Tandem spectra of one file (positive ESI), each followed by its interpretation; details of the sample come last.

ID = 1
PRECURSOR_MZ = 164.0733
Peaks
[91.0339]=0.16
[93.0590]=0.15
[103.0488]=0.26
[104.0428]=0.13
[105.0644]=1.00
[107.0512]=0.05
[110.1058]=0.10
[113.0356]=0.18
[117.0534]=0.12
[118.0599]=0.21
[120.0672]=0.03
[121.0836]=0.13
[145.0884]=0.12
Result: Not annotated. Eluted at 6.5 min.

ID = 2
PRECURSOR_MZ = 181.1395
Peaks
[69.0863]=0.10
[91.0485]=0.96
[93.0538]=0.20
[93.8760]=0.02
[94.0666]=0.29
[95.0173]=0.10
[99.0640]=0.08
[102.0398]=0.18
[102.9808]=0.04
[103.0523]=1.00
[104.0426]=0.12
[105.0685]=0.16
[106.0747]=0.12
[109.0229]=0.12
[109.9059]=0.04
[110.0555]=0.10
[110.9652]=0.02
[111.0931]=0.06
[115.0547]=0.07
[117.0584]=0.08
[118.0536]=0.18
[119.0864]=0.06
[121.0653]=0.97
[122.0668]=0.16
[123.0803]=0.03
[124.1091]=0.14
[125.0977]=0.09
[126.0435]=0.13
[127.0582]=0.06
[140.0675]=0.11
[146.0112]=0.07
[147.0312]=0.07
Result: Unknown. Eluted at 6.4 min.

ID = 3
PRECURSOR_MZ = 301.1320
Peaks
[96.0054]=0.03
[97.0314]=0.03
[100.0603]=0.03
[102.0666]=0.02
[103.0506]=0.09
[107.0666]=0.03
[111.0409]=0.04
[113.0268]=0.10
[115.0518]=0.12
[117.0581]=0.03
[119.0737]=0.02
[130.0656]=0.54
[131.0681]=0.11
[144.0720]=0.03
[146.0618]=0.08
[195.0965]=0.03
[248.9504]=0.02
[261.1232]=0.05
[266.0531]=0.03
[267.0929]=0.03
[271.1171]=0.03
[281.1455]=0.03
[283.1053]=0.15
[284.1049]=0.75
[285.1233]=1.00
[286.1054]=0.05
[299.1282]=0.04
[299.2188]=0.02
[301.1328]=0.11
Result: Tentative composition C15H17N4O3+. A better scan would help confirm this. (p = 0.73). Eluted at 5.9 min.
Peak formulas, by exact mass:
- 284.1049 C15H14N3O3+ loss of NH3
- 261.1232 C14H17N2O3+ loss of CN2
- 146.0618 C9H8NO+
- 130.0656 C9H8N+
- 115.0518 C4H7N2O2+
- 103.0506 C3H7N2O2+

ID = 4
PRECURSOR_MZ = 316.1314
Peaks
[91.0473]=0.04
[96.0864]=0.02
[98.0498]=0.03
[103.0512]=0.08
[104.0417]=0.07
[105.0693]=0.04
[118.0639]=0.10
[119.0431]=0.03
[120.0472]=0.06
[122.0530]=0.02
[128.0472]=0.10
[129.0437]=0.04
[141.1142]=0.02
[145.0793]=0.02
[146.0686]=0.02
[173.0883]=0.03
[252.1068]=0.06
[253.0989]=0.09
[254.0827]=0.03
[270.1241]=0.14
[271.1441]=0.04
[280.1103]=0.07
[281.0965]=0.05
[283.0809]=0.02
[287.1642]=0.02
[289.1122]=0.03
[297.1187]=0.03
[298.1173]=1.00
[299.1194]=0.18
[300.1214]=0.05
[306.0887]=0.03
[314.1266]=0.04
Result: Likely formula C16H17N3O4 ([M+H]+, ion C16H18N3O4+). (p = 0.80). Eluted at 6.7 min.
Peak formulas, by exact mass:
- 298.1173 C16H16N3O3+ loss of H2O
- 280.1103 C16H14N3O2+ loss of 2 H2O
- 270.1241 C15H16N3O2+ loss of CH2O2
- 253.0989 C15H13N2O2+ loss of CH5NO2
- 118.0639 C8H8N+
- 103.0512 C3H7N2O2+

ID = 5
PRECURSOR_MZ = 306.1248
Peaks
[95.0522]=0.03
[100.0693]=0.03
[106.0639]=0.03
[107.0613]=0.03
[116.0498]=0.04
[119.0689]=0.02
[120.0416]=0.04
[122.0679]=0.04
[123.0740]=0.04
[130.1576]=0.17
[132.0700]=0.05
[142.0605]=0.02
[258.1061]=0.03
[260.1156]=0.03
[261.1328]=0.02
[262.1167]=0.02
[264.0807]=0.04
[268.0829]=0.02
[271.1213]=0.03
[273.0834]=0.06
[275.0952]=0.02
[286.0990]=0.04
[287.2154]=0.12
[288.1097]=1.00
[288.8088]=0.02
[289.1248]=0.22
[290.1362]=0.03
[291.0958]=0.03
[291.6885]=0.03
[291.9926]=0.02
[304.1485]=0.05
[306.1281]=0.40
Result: Candidate ion formulas, none certain: C9H26NO6P2+ 0.13. Eluted at 6.0 min.

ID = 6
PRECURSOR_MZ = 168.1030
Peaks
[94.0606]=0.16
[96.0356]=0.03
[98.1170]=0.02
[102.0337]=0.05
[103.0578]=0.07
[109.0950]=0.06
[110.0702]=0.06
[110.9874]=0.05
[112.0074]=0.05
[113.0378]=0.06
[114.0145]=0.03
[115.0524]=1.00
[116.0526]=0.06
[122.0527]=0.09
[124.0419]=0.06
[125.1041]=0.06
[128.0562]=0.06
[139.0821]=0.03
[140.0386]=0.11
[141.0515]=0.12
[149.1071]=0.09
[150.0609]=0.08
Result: Tentative composition C9H14NO2+. A better scan would help confirm this. Some main peaks are unassigned, so the spectrum may be mixed. Eluted at 6.9 min.

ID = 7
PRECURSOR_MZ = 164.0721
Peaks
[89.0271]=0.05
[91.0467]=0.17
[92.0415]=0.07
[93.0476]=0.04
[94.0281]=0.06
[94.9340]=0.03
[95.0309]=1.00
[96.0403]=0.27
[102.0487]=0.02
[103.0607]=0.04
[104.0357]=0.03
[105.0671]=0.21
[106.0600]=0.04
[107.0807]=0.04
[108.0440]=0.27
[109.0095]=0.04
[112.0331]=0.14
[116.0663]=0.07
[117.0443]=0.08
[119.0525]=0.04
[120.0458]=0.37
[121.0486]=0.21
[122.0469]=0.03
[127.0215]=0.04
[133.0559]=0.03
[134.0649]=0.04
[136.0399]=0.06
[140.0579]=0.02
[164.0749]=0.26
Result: Likely formula C9H9NO2 ([M+H]+, ion C9H10NO2+). Some main peaks are unassigned, so the spectrum may be mixed. Eluted at 7.0 min.

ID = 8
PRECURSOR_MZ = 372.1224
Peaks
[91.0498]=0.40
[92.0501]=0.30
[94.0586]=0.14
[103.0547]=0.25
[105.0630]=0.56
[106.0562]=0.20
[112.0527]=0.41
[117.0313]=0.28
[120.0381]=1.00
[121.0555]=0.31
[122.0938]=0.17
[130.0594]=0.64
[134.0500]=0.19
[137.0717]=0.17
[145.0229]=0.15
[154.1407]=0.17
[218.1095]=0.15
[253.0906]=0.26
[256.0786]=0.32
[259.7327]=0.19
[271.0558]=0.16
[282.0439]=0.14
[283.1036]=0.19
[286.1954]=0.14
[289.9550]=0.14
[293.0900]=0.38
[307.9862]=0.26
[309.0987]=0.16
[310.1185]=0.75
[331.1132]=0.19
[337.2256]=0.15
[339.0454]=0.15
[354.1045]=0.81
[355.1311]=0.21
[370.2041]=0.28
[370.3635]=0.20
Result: Candidate ion formulas, none certain: C16H20F2N3O3S+ 0.32. Eluted at 6.3 min.

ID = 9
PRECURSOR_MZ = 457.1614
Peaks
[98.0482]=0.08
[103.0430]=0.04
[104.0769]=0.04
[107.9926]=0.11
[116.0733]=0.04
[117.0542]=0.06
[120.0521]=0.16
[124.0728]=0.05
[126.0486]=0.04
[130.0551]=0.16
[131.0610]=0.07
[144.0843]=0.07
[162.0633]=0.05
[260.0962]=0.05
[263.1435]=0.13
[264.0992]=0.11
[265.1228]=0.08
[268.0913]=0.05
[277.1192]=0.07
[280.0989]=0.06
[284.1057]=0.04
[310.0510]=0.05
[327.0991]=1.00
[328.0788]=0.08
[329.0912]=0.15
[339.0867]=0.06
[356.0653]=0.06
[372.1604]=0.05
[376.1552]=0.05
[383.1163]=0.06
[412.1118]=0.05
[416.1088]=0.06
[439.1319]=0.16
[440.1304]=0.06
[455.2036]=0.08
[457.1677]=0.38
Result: Candidate ion formulas, none certain: C23H25N2O8+ 0.13. Fragments with one fitting formula: 117.0542 C5H9O3+. Eluted at 6.1 min.

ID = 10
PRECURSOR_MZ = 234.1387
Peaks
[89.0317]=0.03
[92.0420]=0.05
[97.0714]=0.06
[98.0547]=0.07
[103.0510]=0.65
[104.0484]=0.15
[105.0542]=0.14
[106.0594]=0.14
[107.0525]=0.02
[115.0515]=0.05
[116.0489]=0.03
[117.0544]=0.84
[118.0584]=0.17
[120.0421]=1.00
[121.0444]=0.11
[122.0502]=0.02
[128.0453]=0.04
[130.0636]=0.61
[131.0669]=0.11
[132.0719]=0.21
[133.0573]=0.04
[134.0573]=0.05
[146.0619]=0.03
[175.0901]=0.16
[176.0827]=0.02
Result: Unknown. Eluted at 6.3 min.

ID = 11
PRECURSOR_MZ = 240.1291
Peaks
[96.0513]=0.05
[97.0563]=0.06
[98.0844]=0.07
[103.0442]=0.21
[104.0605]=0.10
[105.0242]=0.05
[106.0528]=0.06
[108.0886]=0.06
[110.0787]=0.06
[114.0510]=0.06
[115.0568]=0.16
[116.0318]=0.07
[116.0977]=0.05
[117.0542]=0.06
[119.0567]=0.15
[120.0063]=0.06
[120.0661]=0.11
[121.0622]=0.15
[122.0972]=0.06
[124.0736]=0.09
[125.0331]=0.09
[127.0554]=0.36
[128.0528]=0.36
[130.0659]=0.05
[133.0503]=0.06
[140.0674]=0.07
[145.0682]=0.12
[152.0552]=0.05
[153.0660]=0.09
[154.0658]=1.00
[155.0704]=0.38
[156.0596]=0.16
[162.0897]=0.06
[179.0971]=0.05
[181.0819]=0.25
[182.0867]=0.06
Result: Fragments with one fitting formula: 122.0972 C8H12N+, 117.0542 C5H9O3+. Eluted at 6.6 min.

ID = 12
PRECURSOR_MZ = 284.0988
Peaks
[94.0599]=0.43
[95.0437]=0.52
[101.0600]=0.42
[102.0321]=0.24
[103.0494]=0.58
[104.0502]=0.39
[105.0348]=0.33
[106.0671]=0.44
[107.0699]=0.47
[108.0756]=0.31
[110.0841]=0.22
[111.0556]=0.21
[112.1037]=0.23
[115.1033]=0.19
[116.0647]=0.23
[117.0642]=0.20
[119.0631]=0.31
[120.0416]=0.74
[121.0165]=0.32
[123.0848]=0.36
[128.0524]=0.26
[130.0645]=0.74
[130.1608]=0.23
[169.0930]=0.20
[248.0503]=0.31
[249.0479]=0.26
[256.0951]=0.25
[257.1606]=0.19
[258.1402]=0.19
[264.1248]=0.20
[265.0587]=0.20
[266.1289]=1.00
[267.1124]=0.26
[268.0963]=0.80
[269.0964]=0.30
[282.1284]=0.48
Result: Fragments with one fitting formula: 117.0642 C4H9N2O2+, 107.0699 C4H11O3+. Eluted at 5.9 min.

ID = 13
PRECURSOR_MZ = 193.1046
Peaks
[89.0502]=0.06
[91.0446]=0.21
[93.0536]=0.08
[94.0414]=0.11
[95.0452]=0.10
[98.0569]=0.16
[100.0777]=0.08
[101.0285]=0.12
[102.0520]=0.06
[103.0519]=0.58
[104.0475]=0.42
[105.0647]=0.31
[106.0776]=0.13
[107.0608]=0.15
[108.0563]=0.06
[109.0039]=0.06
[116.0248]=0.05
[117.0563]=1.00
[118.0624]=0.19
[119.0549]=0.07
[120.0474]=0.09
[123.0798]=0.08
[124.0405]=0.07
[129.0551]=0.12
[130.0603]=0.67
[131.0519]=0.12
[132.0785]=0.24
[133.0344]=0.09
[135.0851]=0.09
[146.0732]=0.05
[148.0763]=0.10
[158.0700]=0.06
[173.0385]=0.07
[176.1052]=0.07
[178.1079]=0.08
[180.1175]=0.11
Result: Fragments with one fitting formula: 100.0777 C5H10NO+, 93.0536 C3H9O3+. Eluted at 6.0 min.

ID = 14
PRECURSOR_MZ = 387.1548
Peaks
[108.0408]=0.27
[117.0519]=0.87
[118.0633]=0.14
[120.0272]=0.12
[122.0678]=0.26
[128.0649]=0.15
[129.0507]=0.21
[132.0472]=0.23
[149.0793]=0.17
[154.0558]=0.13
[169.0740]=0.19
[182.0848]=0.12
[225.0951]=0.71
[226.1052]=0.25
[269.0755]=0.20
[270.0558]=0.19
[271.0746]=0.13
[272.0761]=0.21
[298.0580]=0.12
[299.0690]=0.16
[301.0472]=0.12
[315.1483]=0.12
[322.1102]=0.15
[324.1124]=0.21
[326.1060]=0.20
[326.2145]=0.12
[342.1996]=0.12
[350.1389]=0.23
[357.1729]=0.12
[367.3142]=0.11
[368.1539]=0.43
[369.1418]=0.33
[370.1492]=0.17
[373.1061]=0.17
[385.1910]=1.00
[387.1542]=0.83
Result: Losses from the precursor: H2O to 369.1418. Eluted at 6.5 min.

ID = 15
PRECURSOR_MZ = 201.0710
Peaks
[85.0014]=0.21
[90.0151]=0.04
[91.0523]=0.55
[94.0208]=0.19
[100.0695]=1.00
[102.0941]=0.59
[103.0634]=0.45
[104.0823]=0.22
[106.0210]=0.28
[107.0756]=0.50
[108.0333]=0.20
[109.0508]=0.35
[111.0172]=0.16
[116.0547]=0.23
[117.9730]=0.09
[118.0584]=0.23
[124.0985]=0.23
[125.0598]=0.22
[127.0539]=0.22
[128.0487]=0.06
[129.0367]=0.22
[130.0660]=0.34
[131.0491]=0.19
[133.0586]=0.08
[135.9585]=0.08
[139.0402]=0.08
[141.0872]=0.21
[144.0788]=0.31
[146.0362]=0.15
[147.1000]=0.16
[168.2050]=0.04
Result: Unassigned. Eluted at 6.1 min.

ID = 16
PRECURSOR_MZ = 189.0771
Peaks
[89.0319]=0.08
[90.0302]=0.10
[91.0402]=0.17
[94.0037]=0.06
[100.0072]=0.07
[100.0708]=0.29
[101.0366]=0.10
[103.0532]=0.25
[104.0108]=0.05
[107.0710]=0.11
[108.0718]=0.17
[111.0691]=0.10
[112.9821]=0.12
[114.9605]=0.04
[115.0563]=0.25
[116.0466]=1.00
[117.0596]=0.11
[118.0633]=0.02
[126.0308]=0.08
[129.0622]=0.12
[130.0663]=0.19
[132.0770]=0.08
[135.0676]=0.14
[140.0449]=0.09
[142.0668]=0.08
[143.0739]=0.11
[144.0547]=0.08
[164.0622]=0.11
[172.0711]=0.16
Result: Candidate ion formulas, none certain: C8H13O5+ 0.32. Eluted at 6.0 min.

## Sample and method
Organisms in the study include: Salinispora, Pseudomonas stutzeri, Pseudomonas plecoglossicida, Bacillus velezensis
Instrument: micrOTOF-Q II
Preparation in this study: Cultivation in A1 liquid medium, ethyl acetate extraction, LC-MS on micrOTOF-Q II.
Run details: extract: ethyl acetate; material: culture extract; medium: A1 liquid medium
Dataset: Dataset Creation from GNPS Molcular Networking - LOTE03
Tags: Marine, Bacteria
